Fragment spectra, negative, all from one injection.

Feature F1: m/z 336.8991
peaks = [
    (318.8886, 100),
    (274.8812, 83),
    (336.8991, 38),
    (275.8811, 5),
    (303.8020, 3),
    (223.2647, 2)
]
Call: Likely inorganic or metal-containing ion. Confidence 0.80. tR 808 s. Energy setting: 40.

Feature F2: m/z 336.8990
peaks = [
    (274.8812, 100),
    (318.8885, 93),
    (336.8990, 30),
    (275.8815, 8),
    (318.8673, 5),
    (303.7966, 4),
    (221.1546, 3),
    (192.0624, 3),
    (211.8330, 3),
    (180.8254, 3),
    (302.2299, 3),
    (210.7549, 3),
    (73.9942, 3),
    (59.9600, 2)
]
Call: Likely inorganic or metal-containing ion. Confidence 0.80. tR 821 s. Energy setting: 40.

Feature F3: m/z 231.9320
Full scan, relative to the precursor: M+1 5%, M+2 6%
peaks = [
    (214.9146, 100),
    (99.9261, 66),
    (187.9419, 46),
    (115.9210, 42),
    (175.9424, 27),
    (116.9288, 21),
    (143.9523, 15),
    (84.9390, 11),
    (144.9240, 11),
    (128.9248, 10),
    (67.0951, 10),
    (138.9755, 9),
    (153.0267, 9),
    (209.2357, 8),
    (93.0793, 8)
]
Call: Likely inorganic or metal-containing ion. Confidence 0.80. tR 820 s. Energy setting: 40.

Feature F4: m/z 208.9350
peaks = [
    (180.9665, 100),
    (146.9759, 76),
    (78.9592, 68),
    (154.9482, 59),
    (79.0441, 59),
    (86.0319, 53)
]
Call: Likely inorganic or metal-containing ion. Confidence 0.65. tR 847 s. Energy setting: 40.

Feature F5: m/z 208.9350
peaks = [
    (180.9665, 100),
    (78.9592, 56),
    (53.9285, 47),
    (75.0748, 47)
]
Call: Likely inorganic or metal-containing ion. Confidence 0.65. tR 833 s. Energy setting: 40.

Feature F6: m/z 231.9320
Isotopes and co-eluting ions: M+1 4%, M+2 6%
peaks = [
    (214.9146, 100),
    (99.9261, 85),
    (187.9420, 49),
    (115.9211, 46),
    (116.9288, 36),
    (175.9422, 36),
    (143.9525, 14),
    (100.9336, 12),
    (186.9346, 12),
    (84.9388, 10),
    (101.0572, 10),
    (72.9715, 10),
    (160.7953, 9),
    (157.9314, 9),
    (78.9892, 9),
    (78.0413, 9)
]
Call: Likely inorganic or metal-containing ion. Confidence 0.80. tR 816 s. Energy setting: 40.

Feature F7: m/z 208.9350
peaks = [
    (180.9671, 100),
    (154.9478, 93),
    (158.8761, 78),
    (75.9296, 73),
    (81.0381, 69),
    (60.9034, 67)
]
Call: Likely inorganic or metal-containing ion. Confidence 0.65. tR 844 s. Energy setting: 40.

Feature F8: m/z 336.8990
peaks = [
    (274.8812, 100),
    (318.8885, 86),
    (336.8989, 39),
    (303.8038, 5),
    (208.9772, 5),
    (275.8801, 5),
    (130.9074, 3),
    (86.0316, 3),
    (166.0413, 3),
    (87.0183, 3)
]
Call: Likely inorganic or metal-containing ion. Confidence 0.80. tR 818 s. Energy setting: 40.

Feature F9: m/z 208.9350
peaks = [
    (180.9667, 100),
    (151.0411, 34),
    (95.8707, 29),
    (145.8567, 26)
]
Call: Likely inorganic or metal-containing ion. Confidence 0.65. tR 818 s. Energy setting: 40.

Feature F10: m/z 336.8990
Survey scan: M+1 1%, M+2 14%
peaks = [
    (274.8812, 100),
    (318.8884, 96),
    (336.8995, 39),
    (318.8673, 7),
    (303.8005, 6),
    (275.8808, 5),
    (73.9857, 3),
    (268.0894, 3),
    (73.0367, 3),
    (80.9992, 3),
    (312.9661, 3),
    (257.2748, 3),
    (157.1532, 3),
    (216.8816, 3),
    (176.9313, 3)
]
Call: Likely inorganic or metal-containing ion. Confidence 0.80. tR 815 s. Energy setting: 40.

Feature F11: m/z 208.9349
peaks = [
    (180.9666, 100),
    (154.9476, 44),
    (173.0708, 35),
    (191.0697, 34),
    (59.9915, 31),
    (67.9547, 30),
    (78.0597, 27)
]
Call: Likely inorganic or metal-containing ion. This scan alone may not settle the call. Confidence 0.78. tR 825 s. Energy setting: 40.

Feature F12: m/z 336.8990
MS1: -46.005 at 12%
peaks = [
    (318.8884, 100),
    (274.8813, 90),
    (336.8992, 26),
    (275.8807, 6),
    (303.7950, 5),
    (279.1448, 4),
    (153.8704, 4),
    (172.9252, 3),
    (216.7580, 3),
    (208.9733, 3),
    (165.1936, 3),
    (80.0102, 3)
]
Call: Likely inorganic or metal-containing ion. Confidence 0.80. tR 834 s. Energy setting: 40.

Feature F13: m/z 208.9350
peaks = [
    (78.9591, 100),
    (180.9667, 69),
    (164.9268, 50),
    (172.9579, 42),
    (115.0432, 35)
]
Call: Likely inorganic or metal-containing ion. Confidence 0.80. tR 808 s. Energy setting: 40.

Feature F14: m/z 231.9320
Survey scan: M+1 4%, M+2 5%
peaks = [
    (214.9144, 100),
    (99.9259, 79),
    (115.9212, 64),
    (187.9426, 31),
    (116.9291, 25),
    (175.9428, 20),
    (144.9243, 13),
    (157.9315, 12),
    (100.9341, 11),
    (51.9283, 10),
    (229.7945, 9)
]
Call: Likely inorganic or metal-containing ion. Confidence 0.80. tR 825 s. Energy setting: 40.

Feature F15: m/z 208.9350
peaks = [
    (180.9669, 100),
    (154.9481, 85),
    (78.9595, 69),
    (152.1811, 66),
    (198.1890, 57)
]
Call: Likely inorganic or metal-containing ion. Confidence 0.65. tR 836 s. Energy setting: 40.

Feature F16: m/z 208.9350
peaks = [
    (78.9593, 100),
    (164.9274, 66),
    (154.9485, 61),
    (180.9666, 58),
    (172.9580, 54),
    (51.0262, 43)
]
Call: Likely inorganic or metal-containing ion. Confidence 0.80. tR 822 s. Energy setting: 40.

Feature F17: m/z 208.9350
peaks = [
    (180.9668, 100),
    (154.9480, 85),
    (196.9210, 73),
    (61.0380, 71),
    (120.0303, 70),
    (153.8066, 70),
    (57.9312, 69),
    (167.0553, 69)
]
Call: Likely inorganic or metal-containing ion. Confidence 0.65. tR 866 s. Energy setting: 40.

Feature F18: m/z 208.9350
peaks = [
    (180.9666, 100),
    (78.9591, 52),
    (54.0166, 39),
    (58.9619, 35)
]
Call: Likely inorganic or metal-containing ion. Confidence 0.65. tR 829 s. Energy setting: 40.

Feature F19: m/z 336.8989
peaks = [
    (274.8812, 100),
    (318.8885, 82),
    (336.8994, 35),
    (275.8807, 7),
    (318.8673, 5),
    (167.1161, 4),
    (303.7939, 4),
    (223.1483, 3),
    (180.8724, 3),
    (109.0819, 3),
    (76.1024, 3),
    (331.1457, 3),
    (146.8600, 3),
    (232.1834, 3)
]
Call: Likely inorganic or metal-containing ion. Confidence 0.80. tR 825 s. Energy setting: 40.

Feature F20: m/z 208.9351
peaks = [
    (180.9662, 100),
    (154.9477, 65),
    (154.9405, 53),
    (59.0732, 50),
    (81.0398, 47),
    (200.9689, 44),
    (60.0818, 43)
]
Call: Likely inorganic or metal-containing ion. Confidence 0.65. tR 855 s. Energy setting: 40.

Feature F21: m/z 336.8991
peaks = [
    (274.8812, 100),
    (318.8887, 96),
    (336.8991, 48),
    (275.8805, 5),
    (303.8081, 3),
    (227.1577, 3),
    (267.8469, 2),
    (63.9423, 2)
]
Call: Likely inorganic or metal-containing ion. Confidence 0.80. tR 811 s. Energy setting: 40.

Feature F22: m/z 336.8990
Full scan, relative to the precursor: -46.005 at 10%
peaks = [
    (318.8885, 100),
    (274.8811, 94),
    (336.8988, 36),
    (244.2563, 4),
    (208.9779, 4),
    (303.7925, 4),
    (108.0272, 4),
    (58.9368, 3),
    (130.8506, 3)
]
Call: Likely inorganic or metal-containing ion. Confidence 0.80. tR 829 s. Energy setting: 40.

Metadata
Source: Homo sapiens
Mass spectrometer: Thermo Q Exactive HF-X Orbitrap
Treatment: untreated control
Material: monocytes (cultured cells)
Method: reversed phase C18, negative mode
Sample: chromatography: Reversed phase; ACQUITY UPLC BEH C18 (100 x 2.1mm,1.7um); sample source: Cultured cells
Study: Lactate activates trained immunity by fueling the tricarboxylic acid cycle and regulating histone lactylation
